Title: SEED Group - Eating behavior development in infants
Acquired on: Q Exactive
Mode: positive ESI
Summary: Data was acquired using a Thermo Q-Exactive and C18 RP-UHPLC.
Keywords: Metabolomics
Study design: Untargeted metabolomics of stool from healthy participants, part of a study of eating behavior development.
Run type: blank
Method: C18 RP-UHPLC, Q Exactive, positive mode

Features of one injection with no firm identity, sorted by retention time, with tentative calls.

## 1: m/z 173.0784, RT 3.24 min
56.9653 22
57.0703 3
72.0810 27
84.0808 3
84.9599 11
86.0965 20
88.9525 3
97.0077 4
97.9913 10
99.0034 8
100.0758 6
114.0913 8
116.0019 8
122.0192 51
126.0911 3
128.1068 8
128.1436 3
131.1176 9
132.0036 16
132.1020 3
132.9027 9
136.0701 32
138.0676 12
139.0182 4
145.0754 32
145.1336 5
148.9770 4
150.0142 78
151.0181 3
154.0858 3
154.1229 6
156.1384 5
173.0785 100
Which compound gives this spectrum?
By mass alone: 100.0758 C5H10NO+. No confident formula. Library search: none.

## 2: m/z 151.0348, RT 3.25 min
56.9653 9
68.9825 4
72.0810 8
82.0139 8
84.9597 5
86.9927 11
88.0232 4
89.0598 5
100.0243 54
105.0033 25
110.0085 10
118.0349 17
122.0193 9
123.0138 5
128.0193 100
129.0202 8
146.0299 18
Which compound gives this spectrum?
Probably not a sample metabolite as such: magnesium adduct ion, MgC5H7N2O2+. This scan alone may not settle the call. Confidence 0.77.

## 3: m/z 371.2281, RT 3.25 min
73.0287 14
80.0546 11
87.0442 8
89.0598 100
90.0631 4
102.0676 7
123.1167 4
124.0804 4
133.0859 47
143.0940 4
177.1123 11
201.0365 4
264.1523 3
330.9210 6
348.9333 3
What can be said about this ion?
[M+H]+ of C16H34O9; probably Octaethylene glycol, OCCOCCOCCOCCOCCOCCOCCOCCO or a near isomer. Confidence 0.74.
Chance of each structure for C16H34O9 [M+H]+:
  Octaethylene glycol, OCCOCCOCCOCCOCCOCCOCCOCCO: 0.32
  not listed: 0.68
Assigned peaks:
  73.0287: C3H5O2+
  87.0442: C4H7O2+
  89.0598: C4H9O2+
  133.0859: C6H13O3+
  177.1123: C8H17O4+

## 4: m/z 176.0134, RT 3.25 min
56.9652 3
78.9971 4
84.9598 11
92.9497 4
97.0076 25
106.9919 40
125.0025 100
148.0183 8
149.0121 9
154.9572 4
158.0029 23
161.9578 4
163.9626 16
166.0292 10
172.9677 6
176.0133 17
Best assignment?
Probably not a sample metabolite as such: calcium adduct ion, CaC6H6N3O+. Confidence 0.83.

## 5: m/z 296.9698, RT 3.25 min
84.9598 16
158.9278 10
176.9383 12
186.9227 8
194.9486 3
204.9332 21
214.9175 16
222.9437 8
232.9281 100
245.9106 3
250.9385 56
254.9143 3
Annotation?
Likely inorganic or metal-containing ion. Confidence 0.80.

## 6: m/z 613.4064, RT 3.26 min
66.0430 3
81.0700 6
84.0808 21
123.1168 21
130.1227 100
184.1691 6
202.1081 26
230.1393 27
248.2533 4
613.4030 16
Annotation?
Tentative composition C32H57N2O9+. This scan alone may not settle the call. Confidence 0.69.
Assigned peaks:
  81.0700: C6H9+
  84.0808: C5H10N+
  123.1168: C9H15+
  130.1227: C7H16NO+
  184.1691: C11H22NO+
  202.1081: C9H16NO4+
  230.1393: C11H20NO4+
  613.4030: precursor

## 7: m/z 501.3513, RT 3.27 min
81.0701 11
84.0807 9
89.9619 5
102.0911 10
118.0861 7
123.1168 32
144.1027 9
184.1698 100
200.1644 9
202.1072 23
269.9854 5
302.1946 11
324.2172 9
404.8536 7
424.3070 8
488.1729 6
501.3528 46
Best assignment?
By mass alone: 144.1027 C7H14NO2+, 123.1168 C9H15+, 118.0861 C5H12NO2+, 84.0807 C5H10N+, 81.0701 C6H9+. Tentative formulas, best first: C26H49N2O7+ (77% of fragment height). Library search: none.

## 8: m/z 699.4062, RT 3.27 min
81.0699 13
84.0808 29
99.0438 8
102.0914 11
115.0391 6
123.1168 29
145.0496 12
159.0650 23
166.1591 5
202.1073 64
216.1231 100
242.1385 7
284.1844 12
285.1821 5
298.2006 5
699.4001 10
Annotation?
By mass alone: 123.1168 C9H15+, 115.0391 C5H7O3+, 102.0914 C5H12NO+, 84.0808 C5H10N+, 81.0699 C6H9+. Commonly read as 84.0808 (lysine or pipecolate immonium), though other structures fit. Tentative formulas, best first: C35H59N2O12+ (96% of fragment height). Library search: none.

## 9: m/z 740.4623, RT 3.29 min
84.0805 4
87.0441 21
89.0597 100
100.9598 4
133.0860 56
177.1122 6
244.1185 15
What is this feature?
Likely HO-PEG16-OH, OCCOCCOCCOCCOCCOCCOCCOCCOCCOCCOCCOCCOCCOCCOCCOCCO (C32H66O17, [M+NH4]+). Confidence 0.82.
Chance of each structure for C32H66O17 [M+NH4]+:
  HO-PEG16-OH, OCCOCCOCCOCCOCCOCCOCCOCCOCCOCCOCCOCCOCCOCCOCCOCCO: 0.82
  not listed: 0.18
Assigned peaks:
  87.0441: C4H7O2+
  89.0597: C4H9O2+ (piece *CCOCCO)
  133.0860: C6H13O3+ (piece *CCOCCOCCO)
  177.1122: C8H17O4+ (piece *CCOCCOCCOCCO)
  244.1185: C11H18NO5+

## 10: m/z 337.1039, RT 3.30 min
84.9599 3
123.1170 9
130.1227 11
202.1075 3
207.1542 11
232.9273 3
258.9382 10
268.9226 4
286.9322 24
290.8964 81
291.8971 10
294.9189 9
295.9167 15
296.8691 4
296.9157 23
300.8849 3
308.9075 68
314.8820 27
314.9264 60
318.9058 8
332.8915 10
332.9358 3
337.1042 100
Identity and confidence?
Composition C18H18NaO5+; not identified further. Another ion of the same compound would help confirm this. Some main peaks are unassigned, so the spectrum may be mixed.

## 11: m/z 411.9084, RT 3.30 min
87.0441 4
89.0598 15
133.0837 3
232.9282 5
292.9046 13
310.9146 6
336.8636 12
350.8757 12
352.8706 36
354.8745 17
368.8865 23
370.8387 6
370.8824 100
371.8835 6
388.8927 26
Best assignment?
Likely inorganic or metal-containing ion. Confidence 0.80.

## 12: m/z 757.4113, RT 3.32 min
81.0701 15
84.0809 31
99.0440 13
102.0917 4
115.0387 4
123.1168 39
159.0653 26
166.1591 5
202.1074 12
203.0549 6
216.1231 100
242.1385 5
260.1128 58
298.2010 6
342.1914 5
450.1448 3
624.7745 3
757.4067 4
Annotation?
By mass alone: 123.1168 C9H15+, 84.0809 C5H10N+, 81.0701 C6H9+. Commonly read as 84.0809 (lysine or pipecolate immonium), though other structures fit. Tentative formulas, best first: C37H61N2O14+ (90% of fragment height). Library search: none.

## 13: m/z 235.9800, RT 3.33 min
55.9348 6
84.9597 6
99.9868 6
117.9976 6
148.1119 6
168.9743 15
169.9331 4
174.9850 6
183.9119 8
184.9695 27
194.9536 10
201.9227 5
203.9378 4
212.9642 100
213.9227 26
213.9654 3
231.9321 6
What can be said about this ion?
Likely inorganic or metal-containing ion. Confidence 0.80.

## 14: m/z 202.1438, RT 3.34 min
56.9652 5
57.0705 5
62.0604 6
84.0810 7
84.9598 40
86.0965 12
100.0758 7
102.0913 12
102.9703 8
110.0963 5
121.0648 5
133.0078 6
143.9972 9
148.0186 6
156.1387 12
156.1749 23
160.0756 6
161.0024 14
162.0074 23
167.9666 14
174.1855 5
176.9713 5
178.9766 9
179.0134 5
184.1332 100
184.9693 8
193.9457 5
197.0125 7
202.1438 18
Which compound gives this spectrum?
Tentative composition C10H20NO3+. Confidence 0.88.
Assigned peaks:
  57.0705: C4H9+
  62.0604: C2H8NO+
  84.0810: C5H10N+
  86.0965: C5H12N+
  100.0758: C5H10NO+
  102.0913: C5H12NO+
  110.0963: C7H12N+ (loss of C3H8O3)
  121.0648: C8H9O+ (loss of C2H11NO2)
  156.1387: C9H18NO+ (loss of CH2O2)
  184.1332: C10H18NO2+ (loss of H2O)
  202.1438: precursor

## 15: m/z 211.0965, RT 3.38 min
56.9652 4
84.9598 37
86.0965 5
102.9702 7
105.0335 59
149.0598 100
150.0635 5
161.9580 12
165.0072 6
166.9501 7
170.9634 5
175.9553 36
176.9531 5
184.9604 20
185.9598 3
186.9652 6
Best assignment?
C11H15O4+; most likely C11H14O4 as [M+H]+. No structure assigned. Confidence 0.71.
Chance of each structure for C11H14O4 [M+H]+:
  2-(2-Hydroxyethoxy)ethyl benzoate, O=C(OCCOCCO)c1ccccc1: 0.13
  not listed: 0.87
Assigned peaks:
  105.0335: C7H5O+
  149.0598: C9H9O2+ (loss of C2H6O2)

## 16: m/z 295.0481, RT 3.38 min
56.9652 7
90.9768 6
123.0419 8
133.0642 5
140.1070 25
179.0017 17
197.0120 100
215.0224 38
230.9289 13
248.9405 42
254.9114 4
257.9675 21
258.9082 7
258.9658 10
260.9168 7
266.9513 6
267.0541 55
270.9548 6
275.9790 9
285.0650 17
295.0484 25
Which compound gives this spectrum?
Likely metal adduct ion. Confidence 0.83.
